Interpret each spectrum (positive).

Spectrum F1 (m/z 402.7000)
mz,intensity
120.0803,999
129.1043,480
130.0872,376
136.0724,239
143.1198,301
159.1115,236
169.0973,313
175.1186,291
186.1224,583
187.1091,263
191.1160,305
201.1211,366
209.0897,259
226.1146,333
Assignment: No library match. No confident formula. Eluted at 185 s.

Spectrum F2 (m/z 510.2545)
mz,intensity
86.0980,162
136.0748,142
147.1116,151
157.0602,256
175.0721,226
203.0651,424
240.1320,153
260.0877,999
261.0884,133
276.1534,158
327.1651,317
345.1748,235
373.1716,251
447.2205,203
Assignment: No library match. No confident formula. Small ions: 157.0602 C6H9N2O3+, 147.1116 C6H15N2O2+. Eluted at 186 s.

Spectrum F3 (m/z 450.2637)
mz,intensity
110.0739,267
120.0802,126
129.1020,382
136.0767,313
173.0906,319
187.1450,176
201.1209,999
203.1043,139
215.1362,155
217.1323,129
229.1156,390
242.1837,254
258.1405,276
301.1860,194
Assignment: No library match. No confident formula. Eluted at 188 s.

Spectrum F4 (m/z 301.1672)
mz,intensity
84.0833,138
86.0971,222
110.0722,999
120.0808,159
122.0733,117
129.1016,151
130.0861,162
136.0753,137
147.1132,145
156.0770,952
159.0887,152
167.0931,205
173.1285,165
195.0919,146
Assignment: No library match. No confident formula. Small ions: 130.0861 C6H12NO2+, 86.0971 C5H12N+. Often a marker: 86.0971 (leucine or isoleucine immonium); isomers are possible. Eluted at 190 s.

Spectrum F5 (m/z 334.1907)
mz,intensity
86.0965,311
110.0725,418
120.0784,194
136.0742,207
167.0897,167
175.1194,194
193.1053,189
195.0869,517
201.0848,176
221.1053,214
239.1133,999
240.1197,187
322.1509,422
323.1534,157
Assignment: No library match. No confident formula. Small ions: 86.0965 C5H12N+. Often a marker: 86.0965 (leucine or isoleucine immonium); isomers are possible. Eluted at 192 s.

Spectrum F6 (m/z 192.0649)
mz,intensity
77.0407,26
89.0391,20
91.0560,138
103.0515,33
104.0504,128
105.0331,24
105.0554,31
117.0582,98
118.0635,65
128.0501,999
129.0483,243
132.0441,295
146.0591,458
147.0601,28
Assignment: Ion formula probably C10H10NO3+. The call may need more than this one scan. Eluted at 193 s.
Structure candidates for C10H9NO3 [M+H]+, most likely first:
(2-oxo-2,3-dihydro-1H-indol-3-yl)acetic acid, O=C(O)CC1C(O)=Nc2ccccc21: 0.55
not listed: 0.45
Peaks:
m/z 128.0501 C9H6N+ (loss of CH2O2 + H2O)
m/z 132.0441 C8H6NO+ (loss of C2H4O2)
m/z 146.0591 C9H8NO+ (loss of CH2O2)

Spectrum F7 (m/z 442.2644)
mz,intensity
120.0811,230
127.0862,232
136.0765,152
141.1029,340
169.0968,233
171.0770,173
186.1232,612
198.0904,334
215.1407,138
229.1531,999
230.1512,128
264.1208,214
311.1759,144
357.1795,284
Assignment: C20H36N5O6+; most likely C20H35N5O6 as [M+H]+. No structure assigned. Eluted at 193 s.
Structure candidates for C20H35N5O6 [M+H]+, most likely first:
CCC(C)C(NC(=O)C1CCCN1C(=O)C(NC(=O)C(N)CC(N)=O)C(C)C)C(=O)O (in silico): 0.11
CC(C)CC(NC(=O)C1CCCN1C(=O)C(NC(=O)C(N)CC(N)=O)C(C)C)C(=O)O (in silico): 0.07
not listed: 0.82
Peaks:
m/z 127.0862 C6H11N2O+
m/z 169.0968 C8H13N2O2+
m/z 171.0770 C7H11N2O3+
m/z 186.1232 C8H16N3O2+
m/z 198.0904 C13H12NO+
m/z 215.1407 C13H17N3+•
m/z 229.1531 C11H21N2O3+
m/z 311.1759 C19H23N2O2+

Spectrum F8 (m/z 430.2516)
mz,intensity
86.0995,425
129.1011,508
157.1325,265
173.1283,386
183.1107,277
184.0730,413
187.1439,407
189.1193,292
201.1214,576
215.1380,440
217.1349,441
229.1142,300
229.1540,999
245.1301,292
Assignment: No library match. No confident formula. Eluted at 196 s.

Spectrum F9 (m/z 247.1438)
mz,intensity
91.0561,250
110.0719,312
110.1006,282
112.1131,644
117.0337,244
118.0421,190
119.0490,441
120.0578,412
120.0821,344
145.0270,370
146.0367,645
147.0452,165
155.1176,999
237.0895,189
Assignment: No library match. No confident formula. Eluted at 202 s.

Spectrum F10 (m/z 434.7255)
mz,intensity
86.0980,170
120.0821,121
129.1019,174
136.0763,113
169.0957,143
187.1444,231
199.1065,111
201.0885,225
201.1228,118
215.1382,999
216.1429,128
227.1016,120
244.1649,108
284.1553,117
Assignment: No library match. No confident formula. Small ions: 136.0763 C8H10NO+. Eluted at 203 s.

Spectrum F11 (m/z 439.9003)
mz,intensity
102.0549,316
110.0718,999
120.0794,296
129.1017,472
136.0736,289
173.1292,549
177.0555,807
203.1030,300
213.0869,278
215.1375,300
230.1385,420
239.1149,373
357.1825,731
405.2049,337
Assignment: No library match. No confident formula. Small ions: 102.0549 C4H8NO2+. Eluted at 204 s.

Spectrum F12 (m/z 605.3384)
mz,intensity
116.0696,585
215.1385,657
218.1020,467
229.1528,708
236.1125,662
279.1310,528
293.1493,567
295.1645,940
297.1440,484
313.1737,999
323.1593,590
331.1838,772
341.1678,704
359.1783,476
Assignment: C27H49N4O11+; most likely C27H48N4O11 as [M+H]+. No structure assigned. Likely class: Carboxylic acids and derivatives. Eluted at 206 s.
Peaks:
m/z 116.0696 C5H10NO2+
m/z 215.1385 C10H19N2O3+
m/z 218.1020 C9H16NO5+
m/z 229.1528 C11H21N2O3+
m/z 236.1125 C9H18NO6+
m/z 293.1493 C15H21N2O4+
m/z 295.1645 C15H23N2O4+
m/z 297.1440 C14H21N2O5+
m/z 313.1737 C15H25N2O5+
m/z 323.1593 C16H23N2O5+
m/z 331.1838 C15H27N2O6+

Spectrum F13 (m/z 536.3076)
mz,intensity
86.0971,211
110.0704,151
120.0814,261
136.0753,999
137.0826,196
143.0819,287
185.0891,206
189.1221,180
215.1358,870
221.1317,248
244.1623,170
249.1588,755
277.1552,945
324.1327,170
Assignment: Ion formula probably C26H42N5O7+. This scan alone may not settle the call. Eluted at 208 s.
Peaks:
m/z 86.0971 C5H12N+
m/z 110.0704 C5H8N3+
m/z 136.0753 C8H10NO+
m/z 137.0826 C6H9N4+
m/z 143.0819 C6H11N2O2+
m/z 189.1221 C8H17N2O3+
m/z 221.1317 C17H17+
m/z 249.1588 C14H21N2O2+
m/z 277.1552 C15H21N2O3+
m/z 324.1327 C15H20N2O6+•

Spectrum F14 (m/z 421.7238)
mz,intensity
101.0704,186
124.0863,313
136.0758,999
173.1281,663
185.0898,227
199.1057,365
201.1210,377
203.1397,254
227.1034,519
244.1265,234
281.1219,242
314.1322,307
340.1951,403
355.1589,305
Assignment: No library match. No confident formula. Small ions: 136.0758 C8H10NO+, 124.0863 C6H10N3+, 101.0704 C4H9N2O+. Often a marker: 136.0758 (tyrosine immonium); isomers are possible. Eluted at 210 s.

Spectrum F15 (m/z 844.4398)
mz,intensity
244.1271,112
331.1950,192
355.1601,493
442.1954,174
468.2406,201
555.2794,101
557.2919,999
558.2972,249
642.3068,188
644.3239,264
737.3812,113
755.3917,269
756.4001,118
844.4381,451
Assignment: Ion formula probably C36H62N9O14+. Eluted at 211 s.
Peaks:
m/z 737.3812 C33H53N8O11+
m/z 755.3917 C33H55N8O12+ (loss of C3H7NO2)
m/z 844.4381 C36H62N9O14+ (precursor)

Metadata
Organism or sample type: Mus musculus
Instrument: maXis
Sample: treatment: gavage of Tyrosocholic acid; health: healthy; background: antibiotic treated (ampicillin, vancomycin, neomycin, metronidazole); material: caecum; method: C18 reverse phase, ESI positive, maXis Impact HD; extract: methanol-water (7:3)
Dataset: Antibiotic Mice All Tissue
Keywords: Antibiotics, Bile Acids, Mice tissue
